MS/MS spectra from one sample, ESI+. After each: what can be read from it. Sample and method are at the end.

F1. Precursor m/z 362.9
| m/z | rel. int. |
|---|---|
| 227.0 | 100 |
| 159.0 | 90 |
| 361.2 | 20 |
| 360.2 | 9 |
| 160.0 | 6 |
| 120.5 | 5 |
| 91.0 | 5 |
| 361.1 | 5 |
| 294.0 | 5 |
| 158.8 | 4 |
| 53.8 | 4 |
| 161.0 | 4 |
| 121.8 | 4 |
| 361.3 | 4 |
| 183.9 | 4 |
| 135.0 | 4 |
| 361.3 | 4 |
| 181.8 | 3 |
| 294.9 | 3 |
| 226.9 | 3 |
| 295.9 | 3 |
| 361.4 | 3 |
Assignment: Likely inorganic or metal-containing ion. A better scan would help confirm this. (p = 0.61). It comes off at 695 s.

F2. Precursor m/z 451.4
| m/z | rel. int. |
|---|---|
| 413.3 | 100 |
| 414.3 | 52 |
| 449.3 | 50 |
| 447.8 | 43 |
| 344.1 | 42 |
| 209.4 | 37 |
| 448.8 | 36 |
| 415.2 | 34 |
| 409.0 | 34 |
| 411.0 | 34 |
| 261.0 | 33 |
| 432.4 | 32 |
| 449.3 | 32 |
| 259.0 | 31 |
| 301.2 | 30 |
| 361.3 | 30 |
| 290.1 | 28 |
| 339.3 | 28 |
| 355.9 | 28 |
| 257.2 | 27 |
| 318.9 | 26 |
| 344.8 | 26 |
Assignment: Ion formula probably C29H48NaO2+. This ion alone may not settle the call. It comes off at 605 s.

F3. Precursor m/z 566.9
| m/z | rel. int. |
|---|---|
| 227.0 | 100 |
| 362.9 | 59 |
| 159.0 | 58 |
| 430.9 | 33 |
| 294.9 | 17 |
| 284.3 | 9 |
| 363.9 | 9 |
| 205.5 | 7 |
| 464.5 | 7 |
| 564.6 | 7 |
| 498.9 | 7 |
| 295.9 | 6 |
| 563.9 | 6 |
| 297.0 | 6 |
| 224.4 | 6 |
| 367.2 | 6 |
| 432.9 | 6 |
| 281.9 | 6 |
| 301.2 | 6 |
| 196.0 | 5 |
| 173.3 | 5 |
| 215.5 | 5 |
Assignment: Likely inorganic or metal-containing ion. A better scan would help confirm this. (p = 0.51). It comes off at 709 s.

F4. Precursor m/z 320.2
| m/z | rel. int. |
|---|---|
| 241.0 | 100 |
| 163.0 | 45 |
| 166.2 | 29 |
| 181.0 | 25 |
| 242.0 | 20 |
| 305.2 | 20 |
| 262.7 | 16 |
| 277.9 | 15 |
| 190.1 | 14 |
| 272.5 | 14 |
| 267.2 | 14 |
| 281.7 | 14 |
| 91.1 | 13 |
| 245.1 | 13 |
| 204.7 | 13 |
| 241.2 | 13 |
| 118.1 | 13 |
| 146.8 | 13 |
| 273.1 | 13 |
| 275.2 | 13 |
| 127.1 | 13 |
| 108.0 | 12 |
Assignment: Ion formula probably C16H34NO5+. May be an in-source fragment. It comes off at 178 s.

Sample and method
Organism: Cyanobacteria
Mass spectrometer: maXis
Preparation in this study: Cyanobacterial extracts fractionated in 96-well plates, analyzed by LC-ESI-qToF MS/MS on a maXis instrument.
Method: LC-ESI-qToF MS/MS, maXis
Dataset: Cyanobacteria
